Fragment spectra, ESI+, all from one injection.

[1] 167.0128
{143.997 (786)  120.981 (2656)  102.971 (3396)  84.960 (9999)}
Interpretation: Likely inorganic or metal-containing ion. tR 13.2 min.

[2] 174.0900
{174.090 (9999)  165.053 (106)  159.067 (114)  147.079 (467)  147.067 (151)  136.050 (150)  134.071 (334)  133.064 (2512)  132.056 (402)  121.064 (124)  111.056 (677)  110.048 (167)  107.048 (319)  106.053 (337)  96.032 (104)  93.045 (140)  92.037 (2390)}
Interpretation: Mass differences fit HCN to 147.079. Fragments with one fitting formula: 147.067 C7H7N4+, 134.071 C7H8N3+, 132.056 C7H6N3+. tR 12.9 min.

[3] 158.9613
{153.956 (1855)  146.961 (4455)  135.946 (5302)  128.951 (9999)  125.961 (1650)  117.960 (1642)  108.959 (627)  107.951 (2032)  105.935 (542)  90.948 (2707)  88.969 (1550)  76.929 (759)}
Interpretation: Likely inorganic or metal-containing ion. tR 13.2 min.

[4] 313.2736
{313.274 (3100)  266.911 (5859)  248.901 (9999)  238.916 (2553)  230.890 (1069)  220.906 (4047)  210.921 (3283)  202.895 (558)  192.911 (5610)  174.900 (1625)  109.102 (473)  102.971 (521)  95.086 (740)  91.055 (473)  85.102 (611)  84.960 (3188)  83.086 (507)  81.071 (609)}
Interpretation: Ion formula probably C19H37O3+. This spectrum alone may not be enough to confirm it. Much of the strong signal is not assigned to this ion. tR 13.2 min.

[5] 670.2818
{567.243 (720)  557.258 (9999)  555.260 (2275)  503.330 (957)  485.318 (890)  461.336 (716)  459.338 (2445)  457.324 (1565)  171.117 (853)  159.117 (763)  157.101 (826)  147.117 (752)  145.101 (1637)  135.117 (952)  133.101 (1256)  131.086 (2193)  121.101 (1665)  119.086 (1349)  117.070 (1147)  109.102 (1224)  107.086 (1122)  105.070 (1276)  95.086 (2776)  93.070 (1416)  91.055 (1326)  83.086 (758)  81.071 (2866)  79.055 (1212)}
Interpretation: Fragments with one fitting formula: 131.086 C10H11+, 95.086 C7H11+, 81.071 C6H9+. tR 12.8 min.

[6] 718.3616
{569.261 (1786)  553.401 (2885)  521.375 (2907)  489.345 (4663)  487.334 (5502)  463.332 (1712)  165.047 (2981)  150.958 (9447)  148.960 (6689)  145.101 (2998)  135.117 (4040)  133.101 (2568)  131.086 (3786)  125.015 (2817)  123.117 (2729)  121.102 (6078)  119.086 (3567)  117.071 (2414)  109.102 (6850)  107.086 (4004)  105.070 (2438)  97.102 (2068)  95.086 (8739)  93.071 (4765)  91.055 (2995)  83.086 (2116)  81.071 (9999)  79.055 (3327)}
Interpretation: Fragments with one fitting formula: 109.102 C8H13+, 95.086 C7H11+, 81.071 C6H9+. tR 13.0 min.

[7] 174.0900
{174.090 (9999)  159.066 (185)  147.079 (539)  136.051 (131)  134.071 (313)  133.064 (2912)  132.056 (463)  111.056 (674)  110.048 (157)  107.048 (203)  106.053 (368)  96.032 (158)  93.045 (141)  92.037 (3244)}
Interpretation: Mass differences fit HCN to 147.079. Fragments with one fitting formula: 134.071 C7H8N3+, 132.056 C7H6N3+. tR 13.0 min.

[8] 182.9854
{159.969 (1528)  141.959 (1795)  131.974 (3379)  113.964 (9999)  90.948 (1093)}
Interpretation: Likely inorganic or metal-containing ion. tR 13.1 min.

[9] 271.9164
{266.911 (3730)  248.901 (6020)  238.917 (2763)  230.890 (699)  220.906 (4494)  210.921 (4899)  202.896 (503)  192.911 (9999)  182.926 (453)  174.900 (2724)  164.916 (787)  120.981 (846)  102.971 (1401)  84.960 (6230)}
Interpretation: Likely inorganic or metal-containing ion. tR 13.2 min.

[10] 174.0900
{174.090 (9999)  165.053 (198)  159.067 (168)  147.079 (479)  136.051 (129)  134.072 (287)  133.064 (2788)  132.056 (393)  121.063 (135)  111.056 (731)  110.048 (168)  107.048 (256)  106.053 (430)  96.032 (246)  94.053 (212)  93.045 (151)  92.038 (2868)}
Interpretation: Mass differences fit HCN to 147.079. Fragments with one fitting formula: 159.067 C8H7N4+, 134.072 C7H8N3+, 132.056 C7H6N3+. tR 12.7 min.

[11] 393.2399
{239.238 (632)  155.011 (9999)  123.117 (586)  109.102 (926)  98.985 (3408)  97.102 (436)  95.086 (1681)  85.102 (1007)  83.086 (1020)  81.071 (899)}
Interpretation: The ion is C19H38O6P+. Class: Glycerophospholipids. tR 13.2 min.

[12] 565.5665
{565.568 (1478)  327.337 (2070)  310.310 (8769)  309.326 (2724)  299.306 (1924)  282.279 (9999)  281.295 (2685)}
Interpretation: The ion is C36H73N2O2+. tR 12.8 min.

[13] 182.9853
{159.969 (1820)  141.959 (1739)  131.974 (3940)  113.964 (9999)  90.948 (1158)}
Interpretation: Likely inorganic or metal-containing ion. tR 13.3 min.

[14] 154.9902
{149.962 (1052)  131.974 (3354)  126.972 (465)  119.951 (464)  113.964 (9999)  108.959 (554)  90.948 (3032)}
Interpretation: Likely inorganic or metal-containing ion. tR 13.2 min.

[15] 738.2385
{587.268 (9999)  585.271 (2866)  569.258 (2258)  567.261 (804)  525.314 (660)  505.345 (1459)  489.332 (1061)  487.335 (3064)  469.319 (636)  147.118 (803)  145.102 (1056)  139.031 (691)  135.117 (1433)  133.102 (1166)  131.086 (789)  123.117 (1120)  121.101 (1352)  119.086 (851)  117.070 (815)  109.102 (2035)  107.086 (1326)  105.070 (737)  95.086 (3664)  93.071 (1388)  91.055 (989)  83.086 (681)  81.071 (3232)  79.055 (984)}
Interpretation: Fragments with one fitting formula: 135.117 C10H15+, 109.102 C8H13+, 95.086 C7H11+. tR 12.7 min.

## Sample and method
Source given for the study: environmental samples
MS platform: Q Exactive
Preparation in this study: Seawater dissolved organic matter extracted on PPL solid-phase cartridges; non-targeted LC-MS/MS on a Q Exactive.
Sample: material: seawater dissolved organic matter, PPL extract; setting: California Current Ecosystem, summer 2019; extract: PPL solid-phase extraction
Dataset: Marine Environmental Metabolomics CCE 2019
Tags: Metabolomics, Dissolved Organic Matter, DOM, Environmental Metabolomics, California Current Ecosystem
